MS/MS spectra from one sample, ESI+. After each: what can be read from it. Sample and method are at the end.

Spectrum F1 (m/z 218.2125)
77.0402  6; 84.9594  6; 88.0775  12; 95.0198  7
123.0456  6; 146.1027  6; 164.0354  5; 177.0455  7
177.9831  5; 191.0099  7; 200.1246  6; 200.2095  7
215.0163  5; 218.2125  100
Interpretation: Best ion formula, uncertain: C12H28NO2+. Eluted at 182 s.

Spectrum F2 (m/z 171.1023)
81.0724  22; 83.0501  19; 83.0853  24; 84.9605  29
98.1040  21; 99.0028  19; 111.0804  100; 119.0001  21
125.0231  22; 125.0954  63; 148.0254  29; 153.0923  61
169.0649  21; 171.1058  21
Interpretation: Likely formula C9H14O3 ([M+H]+, ion C9H15O3+). Eluted at 178 s.

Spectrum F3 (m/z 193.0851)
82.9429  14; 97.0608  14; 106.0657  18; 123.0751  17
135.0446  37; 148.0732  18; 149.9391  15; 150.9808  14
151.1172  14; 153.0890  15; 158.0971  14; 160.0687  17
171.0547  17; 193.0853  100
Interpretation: Best ion formula, uncertain: C9H14NaO3+. This ion alone may not settle the call. Much of the strong signal is not assigned to this ion. Eluted at 179 s.

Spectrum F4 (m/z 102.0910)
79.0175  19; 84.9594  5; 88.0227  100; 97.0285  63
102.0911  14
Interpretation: Best ion formula, uncertain: C5H12NO+. The call may need more than this one scan. Much of the strong signal is not assigned to this ion. Eluted at 187 s.

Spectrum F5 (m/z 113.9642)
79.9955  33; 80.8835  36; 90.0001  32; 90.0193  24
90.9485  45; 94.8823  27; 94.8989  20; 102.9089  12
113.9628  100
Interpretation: Likely inorganic or metal-containing ion. Estimated probability 0.65. Eluted at 184 s.

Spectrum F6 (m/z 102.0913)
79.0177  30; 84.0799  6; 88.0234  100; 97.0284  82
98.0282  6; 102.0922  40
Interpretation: Best ion formula, uncertain: C5H12NO+. The call may need more than this one scan. Much of the strong signal is not assigned to this ion. Eluted at 172 s.

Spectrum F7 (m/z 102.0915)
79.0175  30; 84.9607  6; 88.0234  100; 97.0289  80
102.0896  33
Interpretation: Best ion formula, uncertain: C5H12NO+. The call may need more than this one scan. Much of the strong signal is not assigned to this ion. Eluted at 189 s.

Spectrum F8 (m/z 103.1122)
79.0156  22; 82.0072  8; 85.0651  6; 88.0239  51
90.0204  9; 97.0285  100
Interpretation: Composition C6H15O+; not identified further. This scan alone may not settle the call. Much of the strong signal is not assigned to this ion. Eluted at 188 s.

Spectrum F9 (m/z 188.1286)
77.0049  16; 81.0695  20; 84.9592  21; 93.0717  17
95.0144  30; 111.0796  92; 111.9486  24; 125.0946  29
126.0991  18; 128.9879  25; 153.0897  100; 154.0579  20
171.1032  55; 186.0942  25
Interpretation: Composition C9H18NO3+; not identified further. Eluted at 178 s.

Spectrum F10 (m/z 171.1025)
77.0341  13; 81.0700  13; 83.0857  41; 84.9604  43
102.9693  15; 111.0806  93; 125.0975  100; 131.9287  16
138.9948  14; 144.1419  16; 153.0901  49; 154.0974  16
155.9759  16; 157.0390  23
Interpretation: Likely formula C9H14O3 ([M+H]+, ion C9H15O3+). Eluted at 177 s.

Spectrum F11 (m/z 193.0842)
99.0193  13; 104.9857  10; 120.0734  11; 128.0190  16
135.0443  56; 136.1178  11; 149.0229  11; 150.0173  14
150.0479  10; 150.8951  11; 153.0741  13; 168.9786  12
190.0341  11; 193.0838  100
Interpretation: Composition C9H14NaO3+; not identified further. This ion alone may not settle the call. Eluted at 175 s.

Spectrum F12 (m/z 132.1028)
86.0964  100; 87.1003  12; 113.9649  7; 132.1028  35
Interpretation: Likely formula C6H13NO2 ([M+H]+, ion C6H14NO2+). This scan alone may not settle the call. Estimated probability 0.84. Eluted at 171 s.
Ranked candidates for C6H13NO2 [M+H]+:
Leucine, CC(C)CC(N)C(=O)O (8%)
Isoleucine, CCC(C)C(N)C(=O)O (7%)
not listed (85%)
Peak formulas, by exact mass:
132.1028 = C6H14NO2+ precursor
86.0964 = C5H12N+ (CH2O2 lost)

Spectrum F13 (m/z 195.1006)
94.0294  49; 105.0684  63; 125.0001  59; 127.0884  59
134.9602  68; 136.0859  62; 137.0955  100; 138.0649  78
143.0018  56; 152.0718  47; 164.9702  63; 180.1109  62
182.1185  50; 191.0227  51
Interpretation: Low-mass fragments fit 152.0718 C8H10NO2+. Eluted at 186 s.

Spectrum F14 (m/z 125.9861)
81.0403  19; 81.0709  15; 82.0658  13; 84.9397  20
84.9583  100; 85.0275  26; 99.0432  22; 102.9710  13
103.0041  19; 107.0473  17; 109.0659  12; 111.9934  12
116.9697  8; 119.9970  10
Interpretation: Unassigned. Eluted at 174 s.

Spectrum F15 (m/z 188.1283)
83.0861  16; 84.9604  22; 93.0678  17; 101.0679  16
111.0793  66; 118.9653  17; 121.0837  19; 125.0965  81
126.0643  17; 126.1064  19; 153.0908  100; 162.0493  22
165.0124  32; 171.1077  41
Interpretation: Composition C9H18NO3+; not identified further. Much of the strong signal is not assigned to this ion. Eluted at 168 s.

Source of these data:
Acquired on: maXis
Study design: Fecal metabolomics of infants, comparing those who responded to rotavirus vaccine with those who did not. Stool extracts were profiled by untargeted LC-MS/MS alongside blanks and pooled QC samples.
Run type: blank
Data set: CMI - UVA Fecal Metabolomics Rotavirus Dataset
Keywords: CMI, GNPS, Fecal, Metabolomics
